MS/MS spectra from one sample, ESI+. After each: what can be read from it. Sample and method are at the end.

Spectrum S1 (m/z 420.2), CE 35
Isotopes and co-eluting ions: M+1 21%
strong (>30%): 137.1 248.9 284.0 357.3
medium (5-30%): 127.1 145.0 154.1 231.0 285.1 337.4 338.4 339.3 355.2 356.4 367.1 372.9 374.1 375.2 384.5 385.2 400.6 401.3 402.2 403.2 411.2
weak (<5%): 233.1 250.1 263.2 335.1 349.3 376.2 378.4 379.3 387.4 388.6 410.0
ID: Tentative composition C19H34NO9+. The call may need more than this one scan. Retention time: 1839 s.

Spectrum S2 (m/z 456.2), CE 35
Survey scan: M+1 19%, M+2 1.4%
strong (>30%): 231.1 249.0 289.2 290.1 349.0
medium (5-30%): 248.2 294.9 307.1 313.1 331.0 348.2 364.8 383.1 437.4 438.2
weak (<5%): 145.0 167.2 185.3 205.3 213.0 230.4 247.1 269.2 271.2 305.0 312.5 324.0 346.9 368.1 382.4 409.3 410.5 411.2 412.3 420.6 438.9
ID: Tentative composition C19H38NO11+. The call may need more than this one scan. Retention time: 1817 s.

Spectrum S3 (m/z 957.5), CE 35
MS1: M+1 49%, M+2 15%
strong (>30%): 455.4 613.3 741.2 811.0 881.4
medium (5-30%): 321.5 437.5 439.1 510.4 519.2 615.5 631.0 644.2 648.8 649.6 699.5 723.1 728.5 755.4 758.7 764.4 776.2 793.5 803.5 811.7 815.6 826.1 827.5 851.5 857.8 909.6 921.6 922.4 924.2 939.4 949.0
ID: Tentative composition C48H77O19+. The call may need more than this one scan. Retention time: 1880 s.

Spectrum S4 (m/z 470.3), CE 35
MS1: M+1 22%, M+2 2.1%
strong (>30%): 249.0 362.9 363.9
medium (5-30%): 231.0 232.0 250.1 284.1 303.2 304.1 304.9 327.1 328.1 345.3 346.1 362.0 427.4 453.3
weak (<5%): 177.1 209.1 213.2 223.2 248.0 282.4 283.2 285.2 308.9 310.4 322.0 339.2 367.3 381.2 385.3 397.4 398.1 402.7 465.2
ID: Tentative composition C20H40NO11+. The call may need more than this one scan. Retention time: 1863 s.

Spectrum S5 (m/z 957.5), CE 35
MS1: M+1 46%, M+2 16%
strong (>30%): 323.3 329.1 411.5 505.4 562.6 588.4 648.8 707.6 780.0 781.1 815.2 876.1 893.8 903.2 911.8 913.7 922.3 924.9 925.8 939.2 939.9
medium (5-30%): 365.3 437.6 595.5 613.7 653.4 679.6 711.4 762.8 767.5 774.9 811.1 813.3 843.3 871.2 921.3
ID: Tentative composition C48H77O19+. The call may need more than this one scan. Retention time: 1840 s.

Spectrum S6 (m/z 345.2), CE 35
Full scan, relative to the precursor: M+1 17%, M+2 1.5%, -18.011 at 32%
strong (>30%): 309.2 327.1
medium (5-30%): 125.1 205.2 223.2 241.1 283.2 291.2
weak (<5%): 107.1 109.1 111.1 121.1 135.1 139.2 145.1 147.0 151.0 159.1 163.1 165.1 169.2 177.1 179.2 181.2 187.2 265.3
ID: Tentative composition C16H25O8+. The call may need more than this one scan. Retention time: 1884 s.

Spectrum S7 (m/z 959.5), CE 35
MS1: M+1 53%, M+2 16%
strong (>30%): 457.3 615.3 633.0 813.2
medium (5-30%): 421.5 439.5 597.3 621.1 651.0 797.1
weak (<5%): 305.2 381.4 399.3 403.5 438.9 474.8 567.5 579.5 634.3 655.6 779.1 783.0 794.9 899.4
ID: Tentative composition C48H79O19+. The call may need more than this one scan. Retention time: 1812 s.

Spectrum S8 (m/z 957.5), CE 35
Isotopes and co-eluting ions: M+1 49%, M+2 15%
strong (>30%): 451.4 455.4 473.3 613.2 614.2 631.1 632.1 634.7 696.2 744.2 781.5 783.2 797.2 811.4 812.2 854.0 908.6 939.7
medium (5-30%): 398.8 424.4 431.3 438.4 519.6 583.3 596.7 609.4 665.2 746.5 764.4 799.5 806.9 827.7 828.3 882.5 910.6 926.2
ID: Tentative composition C48H77O19+. The call may need more than this one scan. Retention time: 1880 s.

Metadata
Listed for the study as a whole: Medicago truncatula, blank sample
Instrument: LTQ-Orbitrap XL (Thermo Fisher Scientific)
Run details: tissue: shoot; treatment: 15N-labeled; cultivar: Jemalong A17; organism: Medicago truncatula
Project: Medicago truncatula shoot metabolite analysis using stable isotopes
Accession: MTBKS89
